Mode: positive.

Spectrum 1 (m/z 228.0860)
70.0657 14 C4H8N+
84.0811 3
96.0446 100 C5H6NO+
110.0715 5
112.0505 18
114.0668 4
156.0768 9
168.0653 5 C8H10NO3+ (C2H4O2 lost)
182.0926 12
228.0853 95 precursor
Ion formula probably C10H14NO5+. Confidence 0.65. Eluted at 1.3 min.
Chance of each structure for C10H13NO5 [M+H]+: 0.10 O=c1ccn(C2OC(CO)C(O)C2O)cc1; 0.90 other

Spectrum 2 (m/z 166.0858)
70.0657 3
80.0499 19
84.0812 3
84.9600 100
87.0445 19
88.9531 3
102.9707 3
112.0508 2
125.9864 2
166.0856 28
Likely formula C9H11NO2 ([M+H]+, ion C9H12NO2+). Much of the strong signal is not assigned to this ion. Eluted at 1.3 min.

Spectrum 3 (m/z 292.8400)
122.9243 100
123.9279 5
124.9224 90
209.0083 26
Reads as inorganic or metal-containing ion. Confidence 0.80. Eluted at 1.3 min.

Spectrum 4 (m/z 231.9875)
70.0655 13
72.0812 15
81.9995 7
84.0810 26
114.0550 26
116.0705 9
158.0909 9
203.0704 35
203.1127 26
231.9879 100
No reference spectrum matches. Formula: undetermined. Eluted at 1.3 min.

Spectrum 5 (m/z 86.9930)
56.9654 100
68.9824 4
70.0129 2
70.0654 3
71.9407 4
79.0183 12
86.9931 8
Reads as inorganic or metal-containing ion. Confidence 0.80. Eluted at 1.2 min.

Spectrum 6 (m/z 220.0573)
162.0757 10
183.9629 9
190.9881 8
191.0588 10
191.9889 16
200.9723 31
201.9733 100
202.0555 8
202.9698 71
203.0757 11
Ion formula C6H15KNO5+; adduct and structure open. This ion alone may not settle the call. Eluted at 1.2 min.

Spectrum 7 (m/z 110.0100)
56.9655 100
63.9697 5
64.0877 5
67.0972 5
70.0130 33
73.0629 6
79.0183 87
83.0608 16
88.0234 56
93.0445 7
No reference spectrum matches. Formula: undetermined. Eluted at 1.2 min.

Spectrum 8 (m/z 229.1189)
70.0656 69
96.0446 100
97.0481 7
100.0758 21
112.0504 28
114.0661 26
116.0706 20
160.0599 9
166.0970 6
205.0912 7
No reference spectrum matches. Formula: undetermined. Low-mass fragments fit 166.0970 C8H12N3O+, 116.0706 C5H10NO2+, 100.0758 C5H10NO+, 96.0446 C5H6NO+, 70.0656 C4H8N+. Commonly read as 70.0656 (proline immonium), though other structures fit. Eluted at 1.3 min.

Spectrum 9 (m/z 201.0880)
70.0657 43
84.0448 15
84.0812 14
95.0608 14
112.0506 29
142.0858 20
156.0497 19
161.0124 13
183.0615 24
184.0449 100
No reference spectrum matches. Formula: undetermined. Low-mass fragments fit 95.0608 C5H7N2+, 84.0812 C5H10N+, 84.0448 C4H6NO+, 70.0657 C4H8N+. Commonly read as 84.0448 (glutamate or glutamine fragment), 70.0657 (proline immonium), though other structures fit. Eluted at 1.2 min.

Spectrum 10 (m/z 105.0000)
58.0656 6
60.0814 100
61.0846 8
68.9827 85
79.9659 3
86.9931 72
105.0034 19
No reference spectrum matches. Formula: undetermined. Eluted at 1.3 min.

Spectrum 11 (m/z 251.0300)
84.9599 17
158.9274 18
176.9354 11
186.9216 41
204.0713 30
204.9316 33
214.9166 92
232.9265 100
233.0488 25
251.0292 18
Reads as inorganic or metal-containing ion. Confidence 0.80. Eluted at 1.2 min.

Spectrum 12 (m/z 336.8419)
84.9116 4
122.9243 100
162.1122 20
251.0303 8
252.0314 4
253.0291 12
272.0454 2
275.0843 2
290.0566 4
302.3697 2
Reads as inorganic or metal-containing ion. Confidence 0.80. Eluted at 1.3 min.

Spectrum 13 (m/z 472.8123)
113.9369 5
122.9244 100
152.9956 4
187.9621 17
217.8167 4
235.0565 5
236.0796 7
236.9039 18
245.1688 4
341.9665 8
Reads as inorganic or metal-containing ion. Confidence 0.80. Eluted at 1.3 min.

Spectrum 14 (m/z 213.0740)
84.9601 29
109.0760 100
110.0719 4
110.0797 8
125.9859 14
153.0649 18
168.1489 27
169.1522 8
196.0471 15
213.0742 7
Ion formula probably C6H14KN4O2+. This ion alone may not settle the call. Eluted at 1.2 min.

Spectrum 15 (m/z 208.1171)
74.0605 31 C3H8NO+
84.9600 68
88.0760 17 C4H10NO+
104.1071 57 C5H14NO+
112.0505 100
125.9860 18
146.0809 16 C6H12NO3+ (C2H6O2 lost)
164.0914 22 C6H14NO4+ (C2H4O lost)
190.1068 16 C8H16NO4+ (H2O lost)
208.1172 67 precursor
Ion formula C8H18NO5+; adduct and structure open. Confidence 0.95. Eluted at 1.2 min.

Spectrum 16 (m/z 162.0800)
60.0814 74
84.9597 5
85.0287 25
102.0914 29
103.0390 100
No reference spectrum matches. Formula: undetermined. Low-mass fragments fit 60.0814 C3H10N+. Eluted at 1.3 min.

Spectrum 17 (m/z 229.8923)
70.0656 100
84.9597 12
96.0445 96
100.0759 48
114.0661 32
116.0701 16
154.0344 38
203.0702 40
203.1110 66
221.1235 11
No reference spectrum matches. Formula: undetermined. Eluted at 1.2 min.

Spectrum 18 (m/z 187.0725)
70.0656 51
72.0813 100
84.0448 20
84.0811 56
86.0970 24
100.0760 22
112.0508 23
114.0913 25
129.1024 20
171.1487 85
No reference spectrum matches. Formula: undetermined. Low-mass fragments fit 100.0760 C5H10NO+, 84.0811 C5H10N+, 84.0448 C4H6NO+, 72.0813 C4H10N+, 70.0656 C4H8N+. Commonly read as 84.0811 (lysine or pipecolate immonium), 84.0448 (glutamate or glutamine fragment), 70.0656 (proline immonium), though other structures fit. Eluted at 1.3 min.

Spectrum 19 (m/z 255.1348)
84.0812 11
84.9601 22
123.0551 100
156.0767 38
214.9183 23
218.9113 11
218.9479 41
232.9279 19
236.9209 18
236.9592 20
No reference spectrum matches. Formula: undetermined. Low-mass fragments fit 123.0551 C6H7N2O+, 84.0812 C5H10N+. Eluted at 1.2 min.

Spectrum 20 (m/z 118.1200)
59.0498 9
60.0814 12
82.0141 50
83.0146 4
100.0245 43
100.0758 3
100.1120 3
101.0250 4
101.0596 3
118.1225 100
Likely formula C6H15NO ([M+H]+, ion C6H16NO+). Eluted at 1.3 min.

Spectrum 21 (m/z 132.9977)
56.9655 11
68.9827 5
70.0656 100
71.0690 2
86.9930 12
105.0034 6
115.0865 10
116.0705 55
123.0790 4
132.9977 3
Reads as magnesium adduct ion (MgC2H5O5+). A better scan would help confirm this. Confidence 0.70. Eluted at 1.2 min.

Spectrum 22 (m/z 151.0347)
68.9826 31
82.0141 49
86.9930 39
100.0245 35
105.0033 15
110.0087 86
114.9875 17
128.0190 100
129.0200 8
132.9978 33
Reads as magnesium adduct ion (MgC5H7N2O2+). A better scan would help confirm this. Confidence 0.73. Eluted at 1.2 min.

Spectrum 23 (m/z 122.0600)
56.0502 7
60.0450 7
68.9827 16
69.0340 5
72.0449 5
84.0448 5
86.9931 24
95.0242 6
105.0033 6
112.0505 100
Ion formula probably C7H8NO+. This ion alone may not settle the call. Much of the strong signal is not assigned to this ion. Eluted at 1.3 min.

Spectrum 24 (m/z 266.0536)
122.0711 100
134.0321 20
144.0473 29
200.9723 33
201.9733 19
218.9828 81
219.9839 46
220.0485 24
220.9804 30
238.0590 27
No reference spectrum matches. Formula: undetermined. Losses from the precursor: CO to 238.0590, CH2O2 to 220.0485. Low-mass fragments fit 122.0711 C6H8N3+. Eluted at 1.2 min.

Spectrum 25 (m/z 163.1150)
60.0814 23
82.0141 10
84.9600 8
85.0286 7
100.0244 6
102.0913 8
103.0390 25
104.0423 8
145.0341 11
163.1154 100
Ion formula C7H16NO3+; adduct and structure open. The selected precursor is its M+1 isotope peak. Confidence 0.93. Eluted at 1.2 min.

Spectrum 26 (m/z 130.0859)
70.0656 100 C4H8N+ (C2H4O2 lost)
71.9407 7
84.0447 17 C4H6NO+ (C2H6O lost)
84.0811 81 C5H10N+ (CH2O2 lost)
88.9906 5
102.0219 5
112.0508 6
112.0756 11 C6H10NO+ (H2O lost)
112.0869 7
130.0860 56 precursor
Likely formula C6H11NO2 ([M+H]+, ion C6H12NO2+). Confidence 0.84. Eluted at 1.3 min.
Chance of each structure for C6H11NO2 [M+H]+: 0.06 3-iminohexanoic acid, CCCC(=N)CC(=O)O; 0.04 5-iminohexanoic acid, CC(=N)CCCC(=O)O; 0.04 O=C(O)CC1CCCN1; 0.86 other

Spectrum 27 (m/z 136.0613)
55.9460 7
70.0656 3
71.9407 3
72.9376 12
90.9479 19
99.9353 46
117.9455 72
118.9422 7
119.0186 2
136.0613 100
Reads as inorganic or metal-containing ion. Confidence 0.80. Eluted at 1.3 min.

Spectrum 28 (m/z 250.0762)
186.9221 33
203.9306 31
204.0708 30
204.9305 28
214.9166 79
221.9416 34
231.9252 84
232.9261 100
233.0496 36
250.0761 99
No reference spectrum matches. Formula: undetermined. Losses from the precursor: NH3 to 233.0496, CH2O2 to 204.0708. Eluted at 1.2 min.

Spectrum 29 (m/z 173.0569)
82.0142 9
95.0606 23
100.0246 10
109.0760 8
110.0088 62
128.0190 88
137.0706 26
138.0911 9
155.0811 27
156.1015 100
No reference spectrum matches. Formula: undetermined. Low-mass fragments fit 95.0606 C5H7N2+. Eluted at 1.2 min.

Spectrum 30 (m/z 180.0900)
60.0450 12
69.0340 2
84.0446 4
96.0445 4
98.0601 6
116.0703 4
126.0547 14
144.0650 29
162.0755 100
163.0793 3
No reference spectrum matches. Formula: undetermined. Low-mass fragments fit 126.0547 C6H8NO2+, 60.0450 C2H6NO+. Eluted at 1.2 min.

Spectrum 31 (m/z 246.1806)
72.0812 34 C4H10N+
84.0811 69 C5H10N+
100.0758 42 C5H10NO+
112.0506 79 C4H6N3O+
113.0539 29
129.1021 65 C6H13N2O+
130.0863 43 C6H12NO2+
147.1123 70 C6H15N2O2+ (C5H9NO lost)
175.1192 29
246.1814 100 precursor
Likely formula C11H23N3O3 ([M+H]+, ion C11H24N3O3+). A better scan would help confirm this. Confidence 0.76. Eluted at 1.2 min.
Chance of each structure for C11H23N3O3 [M+H]+: 0.06 Valyllysine, CC(C)C(N)C(=O)NC(CCCCN)C(=O)O; 0.03 2-amino-6-(5-aminopentanoylamino)hexanoic acid, NCCCCC(=O)NCCCCC(N)C(=O)O; 0.03 Lysylvaline, CC(C)C(NC(=O)C(N)CCCCN)C(=O)O; 0.88 other

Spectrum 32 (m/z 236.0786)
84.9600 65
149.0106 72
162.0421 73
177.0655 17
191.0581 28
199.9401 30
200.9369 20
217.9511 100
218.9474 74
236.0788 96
Ion formula C9H15KN3O2+; adduct and structure open. This ion alone may not settle the call. Eluted at 1.2 min.

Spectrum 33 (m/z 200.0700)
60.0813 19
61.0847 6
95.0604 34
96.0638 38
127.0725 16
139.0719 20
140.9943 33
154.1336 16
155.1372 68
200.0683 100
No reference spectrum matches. Formula: undetermined. Low-mass fragments fit 95.0604 C5H7N2+, 60.0813 C3H10N+. Eluted at 1.3 min.

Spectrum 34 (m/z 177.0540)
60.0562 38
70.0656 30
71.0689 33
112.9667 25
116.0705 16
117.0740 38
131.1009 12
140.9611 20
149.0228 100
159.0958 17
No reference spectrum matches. Formula: undetermined. Losses from the precursor: C2H4 to 149.0228. Low-mass fragments fit 116.0705 C5H10NO2+, 70.0656 C4H8N+. Commonly read as 70.0656 (proline immonium), though other structures fit. Eluted at 1.3 min.

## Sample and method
Listed for the study as a whole: Bacteria, Fungi
Instrument: Q Exactive Plus
Material: building material coupon swab
Setting: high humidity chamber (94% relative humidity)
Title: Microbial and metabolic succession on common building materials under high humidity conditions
